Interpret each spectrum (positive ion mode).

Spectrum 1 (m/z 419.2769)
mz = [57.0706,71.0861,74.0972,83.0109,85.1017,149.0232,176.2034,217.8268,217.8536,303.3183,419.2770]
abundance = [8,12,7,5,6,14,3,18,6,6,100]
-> Fragments with one fitting formula: 85.1017 C6H13+, 71.0861 C5H11+. tR 10.4 min.

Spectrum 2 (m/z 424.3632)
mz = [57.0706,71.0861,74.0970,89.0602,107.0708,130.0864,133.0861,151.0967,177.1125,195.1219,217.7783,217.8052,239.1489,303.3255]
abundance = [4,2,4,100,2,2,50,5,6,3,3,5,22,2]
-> [M+NH4]+ of C22H46O6; probably Laureth-5, CCCCCCCCCCCCOCCOCCOCCOCCOCCO or a near isomer. Likely class: Organooxygen compounds. tR 10.4 min.
Ranked candidates for C22H46O6 [M+NH4]+: Laureth-5, CCCCCCCCCCCCOCCOCCOCCOCCOCCO, p=0.48 | CCCCCCCCCCC(C)OCCOCCOCCOCCOCCO, p=0.17 | CCCCCCCCCC(CC)OCCOCCOCCOCCOCCO, p=0.09 | CCCCCCCC(CCCC)OCCOCCOCCOCCOCCO, p=0.04 | not listed, p=0.22
Fragment ions: m/z 57.0706 C4H9+ | m/z 151.0967 C6H15O4+ | m/z 239.1489 C10H23O6+

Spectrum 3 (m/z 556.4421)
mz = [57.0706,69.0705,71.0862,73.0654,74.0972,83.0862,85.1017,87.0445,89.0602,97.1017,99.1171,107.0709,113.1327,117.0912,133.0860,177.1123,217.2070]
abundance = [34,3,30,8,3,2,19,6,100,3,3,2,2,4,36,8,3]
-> [M+NH4]+ of C28H58O9; probably Octaethylene glycol monododecyl ether, CCCCCCCCCCCCOCCOCCOCCOCCOCCOCCOCCOCCO or a near isomer. tR 10.4 min.
Ranked candidates for C28H58O9 [M+NH4]+: Octaethylene glycol monododecyl ether, CCCCCCCCCCCCOCCOCCOCCOCCOCCOCCOCCOCCO, p=0.74 | not listed, p=0.26
Fragment ions: m/z 57.0706 C4H9+ | m/z 71.0862 C5H11+ | m/z 73.0654 C4H9O+ | m/z 85.1017 C6H13+ | m/z 87.0445 C4H7O2+ | m/z 89.0602 C4H9O2+ | m/z 133.0860 C6H13O3+ | m/z 177.1123 C8H17O4+

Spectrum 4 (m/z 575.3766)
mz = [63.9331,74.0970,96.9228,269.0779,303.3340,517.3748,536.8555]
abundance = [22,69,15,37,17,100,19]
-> Composition C28H56NaO10+; not identified further. Another ion of the same compound would help confirm this. tR 10.4 min.

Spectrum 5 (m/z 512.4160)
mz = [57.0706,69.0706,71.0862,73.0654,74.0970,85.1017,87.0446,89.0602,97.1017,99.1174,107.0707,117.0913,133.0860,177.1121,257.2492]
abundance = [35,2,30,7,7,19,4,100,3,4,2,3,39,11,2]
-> Tentatively Dodecylheptaglycol, CCCCCCCCCCCCOCCOCCOCCOCCOCCOCCOCCO or a related isomer (C26H54O8, [M+NH4]+). Likely class: Organooxygen compounds. tR 10.5 min.
Ranked candidates for C26H54O8 [M+NH4]+: Dodecylheptaglycol, CCCCCCCCCCCCOCCOCCOCCOCCOCCOCCOCCO, p=0.53 | not listed, p=0.47
Fragment ions: m/z 57.0706 C4H9+ | m/z 71.0862 C5H11+ | m/z 73.0654 C4H9O+ | m/z 85.1017 C6H13+ | m/z 89.0602 C4H9O2+ | m/z 133.0860 C6H13O3+ | m/z 177.1121 C8H17O4+

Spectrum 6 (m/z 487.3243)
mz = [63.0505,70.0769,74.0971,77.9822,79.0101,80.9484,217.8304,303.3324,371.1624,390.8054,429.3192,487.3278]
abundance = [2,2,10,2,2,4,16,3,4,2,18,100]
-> [M+Na]+ of C24H48O8; probably 3,6,9,12,15,18-Hexaoxatriacontanoic acid, CCCCCCCCCCCCOCCOCCOCCOCCOCCOCC(=O)O or a near isomer. tR 10.5 min.

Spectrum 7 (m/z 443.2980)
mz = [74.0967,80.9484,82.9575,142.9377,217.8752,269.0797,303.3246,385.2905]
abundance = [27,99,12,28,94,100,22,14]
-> Ion formula probably C22H44NaO7+. This scan alone may not settle the call. tR 10.5 min.

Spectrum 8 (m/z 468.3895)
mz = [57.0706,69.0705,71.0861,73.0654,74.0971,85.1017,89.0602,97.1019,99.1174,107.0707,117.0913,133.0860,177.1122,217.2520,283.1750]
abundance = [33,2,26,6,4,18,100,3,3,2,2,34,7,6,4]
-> Tentatively Hexaethylene glycol monododecyl ether, CCCCCCCCCCCCOCCOCCOCCOCCOCCOCCO or a related isomer (C24H50O7, [M+NH4]+). Likely class: Organooxygen compounds. tR 10.5 min.
Ranked candidates for C24H50O7 [M+NH4]+: Hexaethylene glycol monododecyl ether, CCCCCCCCCCCCOCCOCCOCCOCCOCCOCCO, p=0.57 | not listed, p=0.43
Fragment ions: m/z 57.0706 C4H9+ | m/z 71.0861 C5H11+ | m/z 73.0654 C4H9O+ | m/z 85.1017 C6H13+ | m/z 283.1750 C12H27O7+

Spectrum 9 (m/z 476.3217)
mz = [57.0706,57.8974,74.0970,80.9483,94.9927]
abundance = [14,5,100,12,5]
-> Fragments with one fitting formula: 74.0970 C4H12N+. Tentative formulas, best first: C24H46NO8+, score 0.22. tR 10.5 min.

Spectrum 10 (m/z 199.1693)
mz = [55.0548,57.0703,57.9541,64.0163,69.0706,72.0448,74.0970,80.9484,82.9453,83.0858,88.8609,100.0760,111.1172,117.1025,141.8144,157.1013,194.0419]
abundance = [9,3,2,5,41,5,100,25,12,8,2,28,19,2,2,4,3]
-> Composition C12H23O2+; not identified further. Some main peaks are unassigned, so the spectrum may be mixed. tR 10.5 min.

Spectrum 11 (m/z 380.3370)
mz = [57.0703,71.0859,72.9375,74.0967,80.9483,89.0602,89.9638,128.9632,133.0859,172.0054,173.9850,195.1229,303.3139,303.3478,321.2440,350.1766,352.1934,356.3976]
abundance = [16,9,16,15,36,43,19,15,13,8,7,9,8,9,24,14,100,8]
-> Composition C20H46NO5+; not identified further. Some main peaks are unassigned, so the spectrum may be mixed. tR 10.6 min.

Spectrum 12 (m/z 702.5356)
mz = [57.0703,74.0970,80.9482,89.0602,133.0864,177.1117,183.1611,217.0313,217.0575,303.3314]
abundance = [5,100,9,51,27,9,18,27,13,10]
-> Ion formula probably C35H76NO12+. tR 10.6 min.
Fragment ions: m/z 57.0703 C4H9+ | m/z 89.0602 C4H9O2+ | m/z 133.0864 C6H13O3+ | m/z 177.1117 C8H17O4+

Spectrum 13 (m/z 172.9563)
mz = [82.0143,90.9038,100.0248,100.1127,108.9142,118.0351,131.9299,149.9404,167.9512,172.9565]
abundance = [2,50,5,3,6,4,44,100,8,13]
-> Likely inorganic or metal-containing ion. tR 10.6 min.

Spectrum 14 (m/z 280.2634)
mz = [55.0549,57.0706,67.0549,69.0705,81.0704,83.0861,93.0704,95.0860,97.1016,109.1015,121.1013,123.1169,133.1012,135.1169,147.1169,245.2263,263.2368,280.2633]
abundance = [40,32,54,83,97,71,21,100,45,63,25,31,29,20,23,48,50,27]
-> A weak lead: FA 18:2 amide, C18H33NO, [M+H]+. tR 10.6 min.
Fragment ions: m/z 55.0549 C4H7+ | m/z 57.0706 C4H9+ | m/z 67.0549 C5H7+ | m/z 69.0705 C5H9+ | m/z 81.0704 C6H9+ | m/z 83.0861 C6H11+ | m/z 93.0704 C7H9+ | m/z 95.0860 C7H11+ | m/z 97.1016 C7H13+ | m/z 109.1015 C8H13+ | m/z 121.1013 C9H13+ | m/z 123.1169 C9H15+ | m/z 133.1012 C10H13+ | m/z 135.1169 C10H15+ | m/z 147.1169 C11H15+ | m/z 245.2263 C18H29+ (loss of H2O + NH3) | m/z 263.2368 C18H31O+ (loss of NH3) | m/z 280.2633 C18H34NO+ precursor

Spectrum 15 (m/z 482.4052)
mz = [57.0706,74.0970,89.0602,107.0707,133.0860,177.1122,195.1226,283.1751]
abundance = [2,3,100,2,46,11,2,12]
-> Likely formula C25H52O7 ([M+NH4]+, ion C25H56NO7+). Likely class: Organooxygen compounds. tR 10.6 min.
Ranked candidates for C25H52O7 [M+NH4]+: CCCCCCCCCCCCCOCCOCCOCCOCCOCCOCCO, p=0.27 | CCCCCCCCCCCC(C)OCCOCCOCCOCCOCCOCCO (in silico), p=0.08 | not listed, p=0.65
Fragment ions: m/z 283.1751 C12H27O7+

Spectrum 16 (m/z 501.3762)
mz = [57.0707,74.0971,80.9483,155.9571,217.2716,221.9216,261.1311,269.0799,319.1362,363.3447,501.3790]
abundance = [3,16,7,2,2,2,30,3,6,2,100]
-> Likely formula C26H54O7 ([M+Na]+, ion C26H54NaO7+). tR 10.6 min.
Ranked candidates for C26H54O7 [M+Na]+: CCCCCCCCCCCCCCC(O)COCCOCCOCCOCCOCCO, p=0.33 | 3,6,9,12,15,18-Hexaoxadotriacontan-1-ol, CCCCCCCCCCCCCCOCCOCCOCCOCCOCCOCCO, p=0.14 | not listed, p=0.53
Fragment ions: m/z 57.0707 C4H9+ | m/z 261.1311 C10H22NaO6+ | m/z 501.3790 C26H54NaO7+ precursor

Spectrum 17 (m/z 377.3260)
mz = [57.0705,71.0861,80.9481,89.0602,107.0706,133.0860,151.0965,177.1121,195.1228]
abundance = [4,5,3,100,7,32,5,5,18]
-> Tentatively 2-[2-[2-(2-tridecoxyethoxy)ethoxy]ethoxy]ethanol, CCCCCCCCCCCCCOCCOCCOCCOCCO or a related isomer (C21H44O5, [M+H]+). Likely class: Organooxygen compounds. tR 10.7 min.
Ranked candidates for C21H44O5 [M+H]+: 2-[2-[2-(2-tridecoxyethoxy)ethoxy]ethoxy]ethanol, CCCCCCCCCCCCCOCCOCCOCCOCCO, p=0.57 | not listed, p=0.43
Fragment ions: m/z 57.0705 C4H9+ | m/z 71.0861 C5H11+ | m/z 107.0706 C4H11O3+ | m/z 151.0965 C6H15O4+ | m/z 195.1228 C8H19O5+

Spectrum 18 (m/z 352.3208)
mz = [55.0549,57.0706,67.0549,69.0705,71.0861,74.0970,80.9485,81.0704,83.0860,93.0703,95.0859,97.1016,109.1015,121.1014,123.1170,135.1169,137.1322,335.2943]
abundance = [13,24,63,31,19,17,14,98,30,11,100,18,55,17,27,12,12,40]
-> A weak lead: FA 22:3, C22H38O2, [M+NH4]+. tR 10.7 min.
Fragment ions: m/z 55.0549 C4H7+ | m/z 57.0706 C4H9+ | m/z 67.0549 C5H7+ | m/z 69.0705 C5H9+ | m/z 71.0861 C5H11+ | m/z 81.0704 C6H9+ | m/z 83.0860 C6H11+ | m/z 93.0703 C7H9+ | m/z 95.0859 C7H11+ | m/z 97.1016 C7H13+ | m/z 109.1015 C8H13+ | m/z 121.1014 C9H13+ | m/z 123.1170 C9H15+ | m/z 135.1169 C10H15+ | m/z 137.1322 C10H17+

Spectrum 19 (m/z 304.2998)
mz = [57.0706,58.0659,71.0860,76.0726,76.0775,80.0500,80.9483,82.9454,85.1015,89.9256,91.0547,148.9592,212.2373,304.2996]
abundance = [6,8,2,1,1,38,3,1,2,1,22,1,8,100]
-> [M]+ of C21H38N; probably Benzododecinium, CCCCCCCCCCCC[N+](C)(C)Cc1ccccc1 or a near isomer. tR 10.7 min.
Ranked candidates for C21H38N [M]+: Benzododecinium, CCCCCCCCCCCC[N+](C)(C)Cc1ccccc1, p=0.71 | Cetylpyridinium, CCCCCCCCCCCCCCCC[n+]1ccccc1, p=0.06 | not listed, p=0.23
Fragment ions: m/z 57.0706 C4H9+ | m/z 58.0659 C3H8N+ | m/z 71.0860 C5H11+ | m/z 80.0500 C5H6N+ | m/z 85.1015 C6H13+ | m/z 91.0547 C7H7+ | m/z 212.2373 C14H30N+ (loss of C7H8) | m/z 304.2996 C21H38N+ precursor

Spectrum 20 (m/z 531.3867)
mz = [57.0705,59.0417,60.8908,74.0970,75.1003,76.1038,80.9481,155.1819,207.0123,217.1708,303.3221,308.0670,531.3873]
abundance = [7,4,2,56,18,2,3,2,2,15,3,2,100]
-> Composition C27H56NaO8+; not identified further. Another ion of the same compound would help confirm this. tR 10.7 min.

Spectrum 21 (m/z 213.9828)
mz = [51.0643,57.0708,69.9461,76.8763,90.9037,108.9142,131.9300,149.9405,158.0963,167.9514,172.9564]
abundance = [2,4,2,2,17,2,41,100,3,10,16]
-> Likely inorganic or metal-containing ion. tR 10.8 min.

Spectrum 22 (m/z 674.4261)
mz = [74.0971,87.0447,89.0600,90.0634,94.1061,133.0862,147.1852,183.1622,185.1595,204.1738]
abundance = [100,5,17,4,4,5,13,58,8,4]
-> Tentative formulas, best first: C38H60NO9+, score 0.64. If right, neutral C38H59NO9, [M+H]+. If C38H60NO9+: main product ions: 87.0447 C4H7O2+, 74.0971 C4H12N+. tR 10.8 min.

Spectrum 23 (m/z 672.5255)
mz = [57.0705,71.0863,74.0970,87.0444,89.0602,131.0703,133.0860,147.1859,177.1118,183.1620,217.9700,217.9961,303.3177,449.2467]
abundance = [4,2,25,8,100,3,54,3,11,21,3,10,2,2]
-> Ion formula probably C34H74NO11+. Likely class: Organooxygen compounds. tR 10.8 min.
Fragment ions: m/z 57.0705 C4H9+ | m/z 87.0444 C4H7O2+ | m/z 89.0602 C4H9O2+ | m/z 133.0860 C6H13O3+ | m/z 177.1118 C8H17O4+

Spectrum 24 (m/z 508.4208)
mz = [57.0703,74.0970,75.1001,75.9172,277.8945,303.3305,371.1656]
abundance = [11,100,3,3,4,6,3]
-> Ion formula probably C27H58NO7+. Another ion of the same compound would help confirm this. tR 10.8 min.
Fragment ions: m/z 57.0703 C4H9+ | m/z 74.0970 C4H12N+

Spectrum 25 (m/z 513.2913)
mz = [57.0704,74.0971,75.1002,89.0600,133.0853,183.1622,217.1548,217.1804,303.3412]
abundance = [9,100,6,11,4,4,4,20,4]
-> Fragments with one fitting formula: 89.0600 C4H9O2+, 74.0971 C4H12N+, 57.0704 C4H9+. tR 10.8 min.

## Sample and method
Source given for the study: environmental samples
MS platform: Q Exactive
Method: LC-MS/MS positive mode, Q Exactive
Setting: shipboard incubation experiment
Material: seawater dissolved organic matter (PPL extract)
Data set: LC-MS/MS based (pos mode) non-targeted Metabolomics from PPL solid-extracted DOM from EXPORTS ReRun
